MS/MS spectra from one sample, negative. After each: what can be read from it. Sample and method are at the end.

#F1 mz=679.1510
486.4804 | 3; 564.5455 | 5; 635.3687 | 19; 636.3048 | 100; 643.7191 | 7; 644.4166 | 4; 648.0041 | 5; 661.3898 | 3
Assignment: Ion formula probably C30H31O18-. This scan alone may not settle the call. Some main peaks are unassigned, so the spectrum may be mixed. Elutes at 2902 s. CE 35.

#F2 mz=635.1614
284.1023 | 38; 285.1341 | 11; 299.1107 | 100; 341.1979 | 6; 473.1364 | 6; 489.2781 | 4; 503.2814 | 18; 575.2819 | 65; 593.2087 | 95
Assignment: The ion is C29H31O16-. This scan alone may not settle the call. Some main peaks are unassigned, so the spectrum may be mixed. Elutes at 2903 s. CE 35.

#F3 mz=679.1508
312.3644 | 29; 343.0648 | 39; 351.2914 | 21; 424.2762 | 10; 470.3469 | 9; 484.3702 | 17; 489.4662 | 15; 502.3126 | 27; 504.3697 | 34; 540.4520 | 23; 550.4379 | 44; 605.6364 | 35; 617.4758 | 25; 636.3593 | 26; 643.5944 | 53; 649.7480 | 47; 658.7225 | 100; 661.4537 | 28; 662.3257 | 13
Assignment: Ion formula probably C30H31O18-. This scan alone may not settle the call. Some main peaks are unassigned, so the spectrum may be mixed. Elutes at 2904 s. CE 35.

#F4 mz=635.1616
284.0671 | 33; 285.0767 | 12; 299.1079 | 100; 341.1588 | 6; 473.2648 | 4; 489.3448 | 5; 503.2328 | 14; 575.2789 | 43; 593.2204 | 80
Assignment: The ion is C29H31O16-. This scan alone may not settle the call. Elutes at 2904 s. CE 35.

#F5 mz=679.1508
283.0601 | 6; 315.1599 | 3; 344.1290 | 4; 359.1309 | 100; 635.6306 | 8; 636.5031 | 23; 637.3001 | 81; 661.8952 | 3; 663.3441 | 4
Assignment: The ion is C30H31O18-. This scan alone may not settle the call. Some main peaks are unassigned, so the spectrum may be mixed. Elutes at 2909 s. CE 35.

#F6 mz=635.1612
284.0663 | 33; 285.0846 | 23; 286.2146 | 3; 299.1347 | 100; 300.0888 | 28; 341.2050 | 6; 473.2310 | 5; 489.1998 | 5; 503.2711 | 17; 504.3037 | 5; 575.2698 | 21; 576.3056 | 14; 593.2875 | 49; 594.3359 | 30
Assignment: The ion is C29H31O16-. This scan alone may not settle the call. Some main peaks are unassigned, so the spectrum may be mixed. Elutes at 2911 s. CE 35.

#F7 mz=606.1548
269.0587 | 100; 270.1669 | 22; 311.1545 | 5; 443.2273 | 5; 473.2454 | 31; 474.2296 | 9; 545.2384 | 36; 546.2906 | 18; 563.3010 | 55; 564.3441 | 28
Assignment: Ion formula probably C28H29O15-. What was isolated is the M+1 isotope of that ion. Elutes at 2914 s. CE 35.

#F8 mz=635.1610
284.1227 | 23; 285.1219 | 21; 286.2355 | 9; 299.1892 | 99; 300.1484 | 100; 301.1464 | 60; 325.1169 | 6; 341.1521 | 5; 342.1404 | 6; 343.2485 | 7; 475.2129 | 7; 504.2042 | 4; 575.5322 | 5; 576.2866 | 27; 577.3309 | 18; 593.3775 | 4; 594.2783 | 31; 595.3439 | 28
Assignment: Ion formula probably C29H31O16-. This scan alone may not settle the call. Some main peaks are unassigned, so the spectrum may be mixed. Elutes at 2925 s. CE 35.

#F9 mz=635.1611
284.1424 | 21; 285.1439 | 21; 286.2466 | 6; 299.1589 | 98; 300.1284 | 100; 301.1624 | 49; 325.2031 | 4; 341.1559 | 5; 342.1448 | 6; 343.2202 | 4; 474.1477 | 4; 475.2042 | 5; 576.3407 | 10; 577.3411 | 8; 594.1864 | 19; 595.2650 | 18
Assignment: Ion formula probably C29H31O16-. This scan alone may not settle the call. Some main peaks are unassigned, so the spectrum may be mixed. Elutes at 2932 s. CE 35.

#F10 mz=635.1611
284.1216 | 21 (C21H16O-•); 299.1127 | 100 (C14H19O7-); 341.0746 | 5; 575.2269 | 14; 593.2256 | 18
Assignment: Ion formula probably C29H31O16-. Elutes at 2937 s. CE 35.
Chance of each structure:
Monoxerutin, CC1OC(OCC2OC(Oc3c(-c4ccc(O)c(O)c4)oc4cc(OCCO)cc(O)c4c3=O)C(O)C(O)C2O)C(O)C(O)C1O as [M-H-H2O]- (6%)
Multiflorin A, CC(=O)OCC1OC(OC2C(C)OC(Oc3c(-c4ccc(O)cc4)oc4cc(O)cc(O)c4c3=O)C(O)C2O)C(O)C(O)C1O as [M-H]- (4%)
Kaempferol 3-(6''-acetylgalactoside) 7-rhamnoside, CC(=O)OCC1OC(Oc2c(-c3ccc(O)cc3)oc3cc(OC4OC(C)C(O)C(O)C4O)cc(O)c3c2=O)C(O)C(O)C1O as [M-H]- (3%)
something else (87%)

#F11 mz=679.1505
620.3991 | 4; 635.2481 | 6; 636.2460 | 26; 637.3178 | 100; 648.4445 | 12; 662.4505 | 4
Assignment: The ion is C30H31O18-. This scan alone may not settle the call. Some main peaks are unassigned, so the spectrum may be mixed. Elutes at 2941 s. CE 35.

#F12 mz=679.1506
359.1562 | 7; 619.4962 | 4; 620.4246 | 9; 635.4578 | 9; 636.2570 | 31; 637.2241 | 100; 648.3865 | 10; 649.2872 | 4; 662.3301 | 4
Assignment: The ion is C30H31O18-. This scan alone may not settle the call. Some main peaks are unassigned, so the spectrum may be mixed. Elutes at 2943 s. CE 35.

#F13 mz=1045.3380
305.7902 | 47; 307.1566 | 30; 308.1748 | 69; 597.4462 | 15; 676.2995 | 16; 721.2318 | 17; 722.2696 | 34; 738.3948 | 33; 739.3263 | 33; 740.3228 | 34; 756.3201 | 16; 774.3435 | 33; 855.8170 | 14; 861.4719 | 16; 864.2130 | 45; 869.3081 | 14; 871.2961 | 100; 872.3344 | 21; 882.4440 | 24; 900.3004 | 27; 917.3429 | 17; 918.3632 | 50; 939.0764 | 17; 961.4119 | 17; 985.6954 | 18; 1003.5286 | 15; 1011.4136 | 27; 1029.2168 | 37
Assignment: Neutral losses: C6H8O6 to 869.3081, C12H20O10 to 721.2318. Elutes at 2950 s. CE 35.

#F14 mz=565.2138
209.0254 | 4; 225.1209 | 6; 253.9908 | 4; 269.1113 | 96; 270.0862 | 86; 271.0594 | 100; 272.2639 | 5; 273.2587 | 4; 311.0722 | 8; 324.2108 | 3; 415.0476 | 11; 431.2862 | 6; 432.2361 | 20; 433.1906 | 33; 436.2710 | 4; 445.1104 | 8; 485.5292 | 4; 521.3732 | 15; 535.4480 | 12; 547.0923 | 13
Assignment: Ranked ion formulas (unconfirmed): C18H38N4O14P- 0.10. Elutes at 2956 s. CE 35.

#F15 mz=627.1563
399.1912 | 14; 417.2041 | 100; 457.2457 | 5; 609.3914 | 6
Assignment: Ion formula probably C27H31O17-. This ion alone may not settle the call. Some main peaks are unassigned, so the spectrum may be mixed. Elutes at 2965 s. CE 35.

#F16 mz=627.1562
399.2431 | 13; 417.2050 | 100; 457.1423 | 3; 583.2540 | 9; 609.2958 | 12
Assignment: Ion formula probably C27H31O17-. This ion alone may not settle the call. Some main peaks are unassigned, so the spectrum may be mixed. Elutes at 2967 s. CE 35.

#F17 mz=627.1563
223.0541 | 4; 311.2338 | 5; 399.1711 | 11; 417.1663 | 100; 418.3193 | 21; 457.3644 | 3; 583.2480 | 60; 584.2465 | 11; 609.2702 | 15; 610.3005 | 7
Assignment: Ion formula probably C27H31O17-. This ion alone may not settle the call. Some main peaks are unassigned, so the spectrum may be mixed. Elutes at 2972 s. CE 35.

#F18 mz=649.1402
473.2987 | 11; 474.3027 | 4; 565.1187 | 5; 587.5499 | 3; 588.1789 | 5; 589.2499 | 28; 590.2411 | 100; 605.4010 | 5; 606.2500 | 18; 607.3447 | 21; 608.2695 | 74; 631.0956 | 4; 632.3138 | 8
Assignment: Ion formula probably C29H29O17-. This scan alone may not settle the call. Some main peaks are unassigned, so the spectrum may be mixed. Elutes at 2974 s. CE 35.

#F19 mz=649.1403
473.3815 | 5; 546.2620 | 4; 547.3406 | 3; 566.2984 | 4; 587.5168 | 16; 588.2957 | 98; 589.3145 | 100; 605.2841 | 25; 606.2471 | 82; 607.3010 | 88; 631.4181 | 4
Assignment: Ion formula probably C29H29O17-. This scan alone may not settle the call. Some main peaks are unassigned, so the spectrum may be mixed. Elutes at 2976 s. CE 35.

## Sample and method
Listed for the study as a whole: Petroselinum crispum, blank sample
Instrument: LTQ-FT (Thermo Fisher Scientific)
Sample metadata: cultivar: Paramount; organism: Petroselinum crispum; tissue: root; treatment: cultivation shelf grown
Dataset: LC-MS analysis of parsley
